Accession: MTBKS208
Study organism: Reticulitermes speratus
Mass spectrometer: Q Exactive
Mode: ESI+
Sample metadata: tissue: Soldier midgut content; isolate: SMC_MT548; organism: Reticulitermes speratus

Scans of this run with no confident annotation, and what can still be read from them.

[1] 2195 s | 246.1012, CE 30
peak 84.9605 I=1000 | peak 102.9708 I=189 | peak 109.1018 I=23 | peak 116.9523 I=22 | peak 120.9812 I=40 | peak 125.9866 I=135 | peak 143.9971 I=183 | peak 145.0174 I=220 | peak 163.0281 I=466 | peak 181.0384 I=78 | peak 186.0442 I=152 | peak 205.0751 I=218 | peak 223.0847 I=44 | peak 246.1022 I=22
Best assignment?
Likely calcium adduct ion: CaC9H20NO4+. Estimated probability 0.85.

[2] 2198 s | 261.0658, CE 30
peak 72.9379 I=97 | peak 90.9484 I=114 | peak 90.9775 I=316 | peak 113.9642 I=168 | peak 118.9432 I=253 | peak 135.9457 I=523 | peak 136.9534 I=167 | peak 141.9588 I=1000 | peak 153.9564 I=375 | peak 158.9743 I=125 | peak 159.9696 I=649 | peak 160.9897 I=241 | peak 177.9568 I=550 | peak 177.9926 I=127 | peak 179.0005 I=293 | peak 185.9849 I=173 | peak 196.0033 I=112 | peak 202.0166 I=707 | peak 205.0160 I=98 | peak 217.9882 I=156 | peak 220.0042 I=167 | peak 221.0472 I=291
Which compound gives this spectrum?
Likely iron adduct ion: FeC9H19NO4+. Estimated probability 0.83.

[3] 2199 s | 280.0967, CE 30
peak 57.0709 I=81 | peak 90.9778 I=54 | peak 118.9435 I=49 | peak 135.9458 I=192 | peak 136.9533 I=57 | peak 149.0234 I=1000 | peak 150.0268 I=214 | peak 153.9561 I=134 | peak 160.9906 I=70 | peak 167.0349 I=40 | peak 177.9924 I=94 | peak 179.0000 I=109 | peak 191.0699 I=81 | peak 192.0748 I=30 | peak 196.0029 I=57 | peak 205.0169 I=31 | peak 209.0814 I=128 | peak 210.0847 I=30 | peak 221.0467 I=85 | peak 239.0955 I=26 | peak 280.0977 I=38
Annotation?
Candidate ion formulas, none certain: C17H14NO3+ (23% of fragment height). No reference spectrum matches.

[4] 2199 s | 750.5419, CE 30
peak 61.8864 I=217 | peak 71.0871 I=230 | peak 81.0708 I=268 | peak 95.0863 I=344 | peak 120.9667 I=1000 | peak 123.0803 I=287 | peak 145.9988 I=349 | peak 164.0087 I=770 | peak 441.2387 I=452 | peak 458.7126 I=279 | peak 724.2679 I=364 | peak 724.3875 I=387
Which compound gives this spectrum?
The ion is C41H78NNaO7P+. This ion alone may not settle the call. Much of the strong signal is not assigned to this ion.

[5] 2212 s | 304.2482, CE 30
peak 69.0707 I=293 (C5H9+) | peak 71.0500 I=20 | peak 111.1175 I=1000 (C8H15+) | peak 112.1207 I=80 | peak 199.1697 I=61 (C12H23O2+)
What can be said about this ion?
Likely 2,2,4-Trimethyl-1,3-pentadienol diisobutyrate, CC(C)C(=O)OCC(C)(C)C(OC(=O)C(C)C)C(C)C (C16H30O4, [M+NH4]+). Class: Carboxylic acids and derivatives. Estimated probability 0.87.
Chance of each structure for C16H30O4 [M+NH4]+: 2,2,4-Trimethyl-1,3-pentadienol diisobutyrate, CC(C)C(=O)OCC(C)(C)C(OC(=O)C(C)C)C(C)C (0.87) | (3-butanoyloxy-2,2,4-trimethylpentyl) butanoate, CCCC(=O)OCC(C)(C)C(OC(=O)CCC)C(C)C (0.04) | something else (0.09)

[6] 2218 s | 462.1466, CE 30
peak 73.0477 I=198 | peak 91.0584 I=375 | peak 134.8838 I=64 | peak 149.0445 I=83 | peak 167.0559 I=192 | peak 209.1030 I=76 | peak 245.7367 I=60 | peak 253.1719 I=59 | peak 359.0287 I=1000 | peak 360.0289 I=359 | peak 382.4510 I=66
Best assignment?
Likely siloxane background ion. Estimated probability 0.95.

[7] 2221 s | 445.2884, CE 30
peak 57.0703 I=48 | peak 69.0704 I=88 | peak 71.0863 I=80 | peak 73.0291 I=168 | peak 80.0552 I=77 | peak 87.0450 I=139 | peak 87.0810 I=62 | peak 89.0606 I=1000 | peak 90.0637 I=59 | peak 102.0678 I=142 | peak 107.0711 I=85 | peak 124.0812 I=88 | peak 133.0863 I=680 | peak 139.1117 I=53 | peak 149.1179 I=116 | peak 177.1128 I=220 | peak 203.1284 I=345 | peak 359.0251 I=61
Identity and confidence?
No confident formula. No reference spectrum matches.

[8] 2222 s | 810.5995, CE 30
peak 86.0969 I=192 (C5H12N+) | peak 119.9565 I=52 | peak 123.1175 I=55 (C9H15+) | peak 146.9822 I=1000 (C2H5NaO4P+) | peak 180.1026 I=59 (C10H14NO2+) | peak 184.0745 I=81 | peak 589.1616 I=66 | peak 605.5488 I=177 (C37H74NaO4+) | peak 606.5593 I=90 | peak 611.1428 I=69 | peak 627.5333 I=175 (C39H72NaO4+) | peak 628.5355 I=78 | peak 751.5037 I=83
Identity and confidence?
Probably PC 36:1, C44H86NO8P, as [M+Na]+. This ion alone may not settle the call. Estimated probability 0.90.

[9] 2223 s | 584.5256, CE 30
peak 85.1017 I=493 (C6H13+) | peak 131.0941 I=277 | peak 135.1172 I=368 (C10H15+) | peak 161.8596 I=317 | peak 285.2433 I=442 (C17H33O3+) | peak 311.2595 I=773 (C19H35O3+) | peak 313.2745 I=1000 (C19H37O3+) | peak 314.2785 I=370 | peak 339.2878 I=331 | peak 549.4849 I=388
What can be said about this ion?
Ion formula probably C35H70NO5+. Class: Glycerolipids. Estimated probability 0.87.

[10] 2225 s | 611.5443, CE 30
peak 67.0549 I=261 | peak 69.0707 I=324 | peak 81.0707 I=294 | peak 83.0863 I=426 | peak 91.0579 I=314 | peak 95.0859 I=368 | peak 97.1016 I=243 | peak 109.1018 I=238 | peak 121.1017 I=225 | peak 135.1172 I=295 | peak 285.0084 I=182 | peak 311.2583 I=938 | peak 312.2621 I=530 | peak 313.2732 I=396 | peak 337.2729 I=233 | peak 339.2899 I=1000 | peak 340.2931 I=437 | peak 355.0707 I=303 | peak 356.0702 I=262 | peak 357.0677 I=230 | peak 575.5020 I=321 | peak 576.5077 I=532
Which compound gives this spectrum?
Ion formula probably C37H72NO5+.

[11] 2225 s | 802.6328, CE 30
peak 100.1127 I=188 (C6H14N+) | peak 100.9632 I=48 | peak 119.9663 I=56 | peak 184.0734 I=444 (C5H15NO4P+) | peak 198.0892 I=1000 (C6H17NO4P+) | peak 211.9633 I=50 | peak 505.1480 I=56 | peak 776.5621 I=61 | peak 789.8522 I=65
Identity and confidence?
Ion formula probably C45H89NO8P+. Class: Glycerophospholipids. Estimated probability 0.73.

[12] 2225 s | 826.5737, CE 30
peak 86.0976 I=315 (C5H12N+) | peak 162.9562 I=1000 (C2H5KO4P+) | peak 184.0736 I=363 | peak 218.1148 I=200 | peak 293.0938 I=167 | peak 597.7718 I=217 | peak 682.5140 I=213 | peak 761.6684 I=216
What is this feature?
Tentatively the lipid PC 36:1 (C44H86NO8P, [M+K]+). This ion alone may not settle the call. Estimated probability 0.69.

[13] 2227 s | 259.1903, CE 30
peak 57.0707 I=224 (C4H9+) | peak 69.0705 I=59 (C5H9+) | peak 83.0500 I=75 (C5H7O+) | peak 101.0603 I=717 (C5H9O2+) | peak 111.0447 I=635 (C6H7O2+) | peak 113.0600 I=145 (C6H9O2+) | peak 122.9250 I=303 | peak 129.0551 I=1000 (C6H9O3+) | peak 130.0585 I=81 | peak 135.0334 I=167 | peak 147.0656 I=605 (C6H11O4+) | peak 158.0497 I=137 | peak 167.0728 I=68 | peak 171.1020 I=176 (C9H15O3+ (loss of C5H12O)) | peak 174.9850 I=283 | peak 175.0642 I=135 | peak 175.9625 I=99 | peak 177.0807 I=211 | peak 185.1174 I=168 (C10H17O3+ (loss of C4H10O)) | peak 189.1126 I=81 (C9H17O4+ (loss of C5H10)) | peak 207.0998 I=60 | peak 217.0336 I=113
Which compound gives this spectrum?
[M+H]+ of C14H26O4; best candidate, uncertain: dibutyladipate, CCCCOC(=O)CCCCC(=O)OCCCC. Class: Fatty Acyls. Estimated probability 0.54.
Chance of each structure for C14H26O4 [M+H]+: dibutyladipate, CCCCOC(=O)CCCCC(=O)OCCCC (0.54) | Diisobutyl adipate, CC(C)COC(=O)CCCCC(=O)OCC(C)C (0.19) | something else (0.27)

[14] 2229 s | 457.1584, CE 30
peak 83.0645 I=44 | peak 181.9207 I=54 | peak 344.0388 I=66 (C14H11NNaO8+) | peak 383.1236 I=70 (C18H20N2NaO6+ (loss of C3H6O2)) | peak 457.1581 I=1000 (C21H26N2NaO8+ (precursor))
Which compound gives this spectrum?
C21H26N2NaO8+; most likely C21H26N2O8 as [M+Na]+. No structure assigned. This ion alone may not settle the call. Estimated probability 0.80.

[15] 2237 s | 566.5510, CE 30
peak 54.0183 I=37 | peak 82.0665 I=43 | peak 105.8815 I=46 | peak 196.2060 I=82 (C13H26N+) | peak 208.2063 I=1000 (C14H26N+) | peak 209.2097 I=86 | peak 226.2168 I=120 (C14H28NO+) | peak 268.8957 I=45 | peak 275.8855 I=50
Annotation?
Tentatively the lipid Cer 36:1;O2 (C36H71NO3, [M+H]+). Estimated probability 0.62.

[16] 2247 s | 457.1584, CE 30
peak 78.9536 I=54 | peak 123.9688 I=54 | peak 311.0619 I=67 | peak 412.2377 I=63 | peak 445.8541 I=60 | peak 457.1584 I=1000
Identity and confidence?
Ion formula probably C21H26N2NaO8+. This ion alone may not settle the call.

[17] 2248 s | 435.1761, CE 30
peak 57.0343 I=476 (C3H5O+) | peak 75.0449 I=746 (C3H7O2+) | peak 93.0553 I=1000 (C3H9O3+) | peak 106.0654 I=245 (C7H8N+) | peak 132.0445 I=560 (C8H6NO+) | peak 325.1199 I=236 (C18H17N2O4+) | peak 358.0196 I=188
Best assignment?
Ion formula probably C21H27N2O8+. Estimated probability 0.63.
Chance of each structure for C21H26N2O8 [M+H]+: O=C(Nc1ccc(Cc2ccc(NC(=O)OCC(O)CO)cc2)cc1)OCC(O)CO (in silico) (0.18) | something else (0.82)

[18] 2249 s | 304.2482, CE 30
peak 69.0707 I=307 (C5H9+) | peak 111.1174 I=1000 (C8H15+) | peak 112.1206 I=85 | peak 199.1695 I=61 (C12H23O2+)
What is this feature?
Likely 2,2,4-Trimethyl-1,3-pentadienol diisobutyrate, CC(C)C(=O)OCC(C)(C)C(OC(=O)C(C)C)C(C)C (C16H30O4, [M+NH4]+). Class: Carboxylic acids and derivatives. Estimated probability 0.87.
Chance of each structure for C16H30O4 [M+NH4]+: 2,2,4-Trimethyl-1,3-pentadienol diisobutyrate, CC(C)C(=O)OCC(C)(C)C(OC(=O)C(C)C)C(C)C (0.87) | (3-butanoyloxy-2,2,4-trimethylpentyl) butanoate, CCCC(=O)OCC(C)(C)C(OC(=O)CCC)C(C)C (0.04) | something else (0.09)

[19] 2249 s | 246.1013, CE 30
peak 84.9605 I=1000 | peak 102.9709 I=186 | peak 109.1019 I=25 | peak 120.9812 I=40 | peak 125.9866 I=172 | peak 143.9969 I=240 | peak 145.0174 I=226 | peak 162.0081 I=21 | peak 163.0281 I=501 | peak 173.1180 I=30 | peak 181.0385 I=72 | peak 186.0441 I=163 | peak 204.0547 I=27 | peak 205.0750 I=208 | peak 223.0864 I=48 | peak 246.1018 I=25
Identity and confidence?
Likely calcium adduct ion: CaC9H20NO4+. Estimated probability 0.85.

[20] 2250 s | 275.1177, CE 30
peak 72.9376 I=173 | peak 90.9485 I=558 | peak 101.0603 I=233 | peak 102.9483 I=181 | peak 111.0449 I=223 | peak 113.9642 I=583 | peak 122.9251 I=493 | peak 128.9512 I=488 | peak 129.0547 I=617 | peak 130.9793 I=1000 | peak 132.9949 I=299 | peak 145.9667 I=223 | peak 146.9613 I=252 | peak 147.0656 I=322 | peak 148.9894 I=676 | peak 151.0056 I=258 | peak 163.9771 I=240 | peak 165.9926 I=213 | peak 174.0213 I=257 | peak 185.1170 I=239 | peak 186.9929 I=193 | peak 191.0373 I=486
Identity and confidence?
Likely iron adduct ion: FeC11H25NO3+. Estimated probability 0.91.

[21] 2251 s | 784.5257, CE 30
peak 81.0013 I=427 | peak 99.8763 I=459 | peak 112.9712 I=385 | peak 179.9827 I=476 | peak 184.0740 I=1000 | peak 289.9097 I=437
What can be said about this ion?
Ion formula probably C41H80KNO8P+. This ion alone may not settle the call. Much of the strong signal is not assigned to this ion.

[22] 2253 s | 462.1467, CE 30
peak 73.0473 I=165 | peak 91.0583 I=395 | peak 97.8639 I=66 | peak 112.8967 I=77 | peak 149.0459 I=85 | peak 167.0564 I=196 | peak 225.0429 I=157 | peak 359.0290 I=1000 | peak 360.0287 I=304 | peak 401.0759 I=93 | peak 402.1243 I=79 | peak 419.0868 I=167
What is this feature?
Likely siloxane background ion. Estimated probability 0.95.
